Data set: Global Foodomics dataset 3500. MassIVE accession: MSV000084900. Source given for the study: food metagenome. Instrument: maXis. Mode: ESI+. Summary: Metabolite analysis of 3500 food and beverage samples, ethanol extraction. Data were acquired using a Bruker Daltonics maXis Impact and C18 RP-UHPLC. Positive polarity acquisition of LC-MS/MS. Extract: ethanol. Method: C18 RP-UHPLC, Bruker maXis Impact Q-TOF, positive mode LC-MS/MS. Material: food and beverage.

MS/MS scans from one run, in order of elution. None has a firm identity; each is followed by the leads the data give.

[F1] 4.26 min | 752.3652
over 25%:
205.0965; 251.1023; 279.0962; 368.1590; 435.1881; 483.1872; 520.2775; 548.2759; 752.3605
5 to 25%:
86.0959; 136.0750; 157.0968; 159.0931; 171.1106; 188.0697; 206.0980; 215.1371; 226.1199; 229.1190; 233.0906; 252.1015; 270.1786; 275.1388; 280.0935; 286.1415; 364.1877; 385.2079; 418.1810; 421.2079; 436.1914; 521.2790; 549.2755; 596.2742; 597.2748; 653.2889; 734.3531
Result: Losses from the precursor: H2O to 734.3531. By mass alone: 86.0959 C5H12N+. Commonly read as 86.0959 (leucine or isoleucine immonium), though other structures fit. No formula scored well. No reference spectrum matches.

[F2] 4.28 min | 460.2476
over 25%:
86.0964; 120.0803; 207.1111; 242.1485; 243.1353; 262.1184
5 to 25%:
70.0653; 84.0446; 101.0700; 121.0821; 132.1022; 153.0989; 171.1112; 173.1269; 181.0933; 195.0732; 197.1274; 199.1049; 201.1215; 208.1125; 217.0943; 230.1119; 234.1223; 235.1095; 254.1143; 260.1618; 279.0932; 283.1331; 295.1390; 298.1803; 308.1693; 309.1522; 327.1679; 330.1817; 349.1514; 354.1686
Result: By mass alone: 132.1022 C6H14NO2+, 120.0803 C8H10N+, 101.0700 C4H9N2O+, 86.0964 C5H12N+, 84.0446 C4H6NO+, 70.0653 C4H8N+. Commonly read as 120.0803 (phenylalanine immonium), 86.0964 (leucine or isoleucine immonium), 84.0446 (glutamate or glutamine fragment), though other structures fit. No formula scored well. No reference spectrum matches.

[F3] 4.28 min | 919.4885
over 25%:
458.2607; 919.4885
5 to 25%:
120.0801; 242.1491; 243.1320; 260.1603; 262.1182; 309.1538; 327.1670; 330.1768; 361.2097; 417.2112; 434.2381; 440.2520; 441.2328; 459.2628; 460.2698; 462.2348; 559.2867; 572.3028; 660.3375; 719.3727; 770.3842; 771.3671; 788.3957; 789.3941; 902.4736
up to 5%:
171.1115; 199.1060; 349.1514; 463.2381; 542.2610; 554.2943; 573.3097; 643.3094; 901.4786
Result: Ion formula C45H75O19+; adduct and structure open. Likely class: Steroids and steroid derivatives. This scan alone may not settle the call. Confidence 0.93.
Peak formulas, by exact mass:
- 309.1538 C13H25O8+
- 417.2112 C20H33O9+
- 441.2328 C19H37O11+
- 458.2607 C34H34O+•
- 462.2348 C36H30+•
- 573.3097 C25H49O14+
- 788.3957 C42H60O14+•
- 901.4786 C45H73O18+ loss of H2O
- 919.4885 C45H75O19+ (precursor)

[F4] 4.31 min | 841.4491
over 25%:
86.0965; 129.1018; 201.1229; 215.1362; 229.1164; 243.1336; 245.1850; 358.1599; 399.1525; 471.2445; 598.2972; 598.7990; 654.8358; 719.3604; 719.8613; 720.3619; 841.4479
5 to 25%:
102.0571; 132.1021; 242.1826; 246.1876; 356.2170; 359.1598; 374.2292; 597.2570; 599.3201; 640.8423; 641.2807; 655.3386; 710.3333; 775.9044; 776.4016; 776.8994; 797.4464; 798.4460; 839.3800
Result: By mass alone: 132.1021 C6H14NO2+, 86.0965 C5H12N+. Commonly read as 86.0965 (leucine or isoleucine immonium), though other structures fit. No formula scored well. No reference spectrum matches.

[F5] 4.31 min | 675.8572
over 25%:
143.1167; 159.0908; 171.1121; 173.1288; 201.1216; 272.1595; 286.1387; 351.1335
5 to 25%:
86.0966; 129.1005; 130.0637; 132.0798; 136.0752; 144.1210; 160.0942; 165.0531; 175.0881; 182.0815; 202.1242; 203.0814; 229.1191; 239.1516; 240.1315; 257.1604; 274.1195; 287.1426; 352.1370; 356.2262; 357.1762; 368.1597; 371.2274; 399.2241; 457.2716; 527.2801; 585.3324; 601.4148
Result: By mass alone: 159.0908 C10H11N2+, 132.0798 C9H10N+, 86.0966 C5H12N+. Commonly read as 159.0908 (tryptophan immonium), though other structures fit. No formula scored well. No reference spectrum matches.

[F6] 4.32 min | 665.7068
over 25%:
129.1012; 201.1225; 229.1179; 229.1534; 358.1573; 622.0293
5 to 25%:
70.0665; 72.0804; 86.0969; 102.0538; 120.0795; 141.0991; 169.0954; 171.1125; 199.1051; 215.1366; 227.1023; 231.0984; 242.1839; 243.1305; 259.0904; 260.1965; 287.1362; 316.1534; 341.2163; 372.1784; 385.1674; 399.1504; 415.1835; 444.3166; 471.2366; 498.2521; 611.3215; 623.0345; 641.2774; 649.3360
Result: By mass alone: 120.0795 C8H10N+, 102.0538 C4H8NO2+, 86.0969 C5H12N+, 72.0804 C4H10N+. Commonly read as 86.0969 (leucine or isoleucine immonium), though other structures fit. No formula scored well. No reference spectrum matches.

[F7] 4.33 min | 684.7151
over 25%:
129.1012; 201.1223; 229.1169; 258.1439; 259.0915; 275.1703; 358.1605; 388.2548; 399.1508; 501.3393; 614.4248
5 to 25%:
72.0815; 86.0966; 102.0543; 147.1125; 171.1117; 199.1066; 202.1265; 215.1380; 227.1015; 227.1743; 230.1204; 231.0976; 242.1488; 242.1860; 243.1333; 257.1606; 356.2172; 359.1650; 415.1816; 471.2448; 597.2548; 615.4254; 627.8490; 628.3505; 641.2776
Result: By mass alone: 102.0543 C4H8NO2+, 86.0966 C5H12N+. Commonly read as 86.0966 (leucine or isoleucine immonium), though other structures fit. No formula scored well. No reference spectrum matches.

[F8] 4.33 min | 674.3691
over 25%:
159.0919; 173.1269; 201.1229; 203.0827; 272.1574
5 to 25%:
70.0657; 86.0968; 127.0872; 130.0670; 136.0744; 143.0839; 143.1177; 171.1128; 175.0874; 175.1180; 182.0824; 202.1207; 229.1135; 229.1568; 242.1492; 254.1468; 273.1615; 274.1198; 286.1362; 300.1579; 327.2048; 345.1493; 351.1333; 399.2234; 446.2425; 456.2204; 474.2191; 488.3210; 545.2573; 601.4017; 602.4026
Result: By mass alone: 143.1177 C7H15N2O+, 86.0968 C5H12N+, 70.0657 C4H8N+. No formula scored well. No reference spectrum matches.

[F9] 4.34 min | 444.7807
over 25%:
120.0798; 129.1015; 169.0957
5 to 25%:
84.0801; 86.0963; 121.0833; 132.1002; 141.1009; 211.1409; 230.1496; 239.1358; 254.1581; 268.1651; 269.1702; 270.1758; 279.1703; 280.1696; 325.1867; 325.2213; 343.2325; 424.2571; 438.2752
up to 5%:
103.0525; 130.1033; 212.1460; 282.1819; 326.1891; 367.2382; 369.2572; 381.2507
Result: By mass alone: 120.0798 C8H10N+, 86.0963 C5H12N+, 84.0801 C5H10N+. Commonly read as 120.0798 (phenylalanine immonium), though other structures fit. No formula scored well. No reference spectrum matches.

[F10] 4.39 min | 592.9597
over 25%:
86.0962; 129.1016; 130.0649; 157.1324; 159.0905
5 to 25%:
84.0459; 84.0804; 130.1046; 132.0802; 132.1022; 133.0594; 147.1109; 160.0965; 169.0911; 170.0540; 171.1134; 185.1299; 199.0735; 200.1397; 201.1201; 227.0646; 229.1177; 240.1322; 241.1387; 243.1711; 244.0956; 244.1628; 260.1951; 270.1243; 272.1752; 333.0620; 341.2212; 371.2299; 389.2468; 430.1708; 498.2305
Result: By mass alone: 159.0905 C10H11N2+, 132.1022 C6H14NO2+, 132.0802 C9H10N+, 130.0649 C9H8N+, 86.0962 C5H12N+, 84.0804 C5H10N+. Commonly read as 159.0905 (tryptophan immonium), 130.0649 (indole methylene), 86.0962 (leucine or isoleucine immonium), though other structures fit. No formula scored well. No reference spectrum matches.

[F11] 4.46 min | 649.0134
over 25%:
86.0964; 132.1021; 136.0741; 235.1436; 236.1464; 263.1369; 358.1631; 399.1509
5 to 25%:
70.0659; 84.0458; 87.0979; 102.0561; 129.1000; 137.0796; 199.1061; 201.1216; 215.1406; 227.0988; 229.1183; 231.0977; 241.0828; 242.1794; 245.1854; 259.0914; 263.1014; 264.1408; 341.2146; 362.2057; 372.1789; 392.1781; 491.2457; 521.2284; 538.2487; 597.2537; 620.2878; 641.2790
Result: By mass alone: 132.1021 C6H14NO2+, 86.0964 C5H12N+. Commonly read as 86.0964 (leucine or isoleucine immonium), though other structures fit. No formula scored well. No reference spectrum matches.

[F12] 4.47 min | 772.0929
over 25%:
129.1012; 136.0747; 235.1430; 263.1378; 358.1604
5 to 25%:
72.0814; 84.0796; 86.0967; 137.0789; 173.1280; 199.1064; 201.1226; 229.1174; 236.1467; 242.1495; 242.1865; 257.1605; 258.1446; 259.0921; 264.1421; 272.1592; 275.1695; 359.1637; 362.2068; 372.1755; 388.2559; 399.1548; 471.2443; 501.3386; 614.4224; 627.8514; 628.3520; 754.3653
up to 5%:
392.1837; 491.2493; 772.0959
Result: By mass alone: 86.0967 C5H12N+, 84.0796 C5H10N+, 72.0814 C4H10N+. No formula scored well. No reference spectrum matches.

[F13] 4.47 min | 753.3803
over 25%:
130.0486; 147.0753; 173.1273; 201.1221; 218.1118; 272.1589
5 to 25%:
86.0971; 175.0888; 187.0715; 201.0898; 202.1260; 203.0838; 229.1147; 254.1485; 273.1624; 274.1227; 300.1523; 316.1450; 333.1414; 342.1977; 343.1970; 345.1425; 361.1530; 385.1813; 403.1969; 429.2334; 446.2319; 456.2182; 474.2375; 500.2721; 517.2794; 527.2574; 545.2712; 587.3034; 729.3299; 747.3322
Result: By mass alone: 147.0753 C5H11N2O3+, 130.0486 C5H8NO3+. No formula scored well. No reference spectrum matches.

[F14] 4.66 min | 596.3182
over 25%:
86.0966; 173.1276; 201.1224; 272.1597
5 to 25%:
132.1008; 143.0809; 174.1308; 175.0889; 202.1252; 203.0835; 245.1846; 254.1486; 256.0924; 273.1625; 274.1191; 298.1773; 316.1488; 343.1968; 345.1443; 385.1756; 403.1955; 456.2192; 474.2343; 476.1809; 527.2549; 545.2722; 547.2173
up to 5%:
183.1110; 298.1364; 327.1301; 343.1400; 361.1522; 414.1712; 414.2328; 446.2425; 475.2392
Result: By mass alone: 143.0809 C6H11N2O2+, 86.0966 C5H12N+. Commonly read as 86.0966 (leucine or isoleucine immonium), though other structures fit. No formula scored well. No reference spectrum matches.

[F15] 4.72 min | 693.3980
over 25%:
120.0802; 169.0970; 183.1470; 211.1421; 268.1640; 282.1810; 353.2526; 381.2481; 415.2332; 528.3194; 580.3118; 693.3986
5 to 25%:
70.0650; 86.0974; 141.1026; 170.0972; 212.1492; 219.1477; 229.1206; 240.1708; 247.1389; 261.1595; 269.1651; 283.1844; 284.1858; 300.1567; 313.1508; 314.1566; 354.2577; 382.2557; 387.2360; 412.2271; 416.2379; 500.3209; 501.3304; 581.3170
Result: By mass alone: 141.1026 C7H13N2O+, 120.0802 C8H10N+, 70.0650 C4H8N+. Commonly read as 120.0802 (phenylalanine immonium), though other structures fit. No formula scored well. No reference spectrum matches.
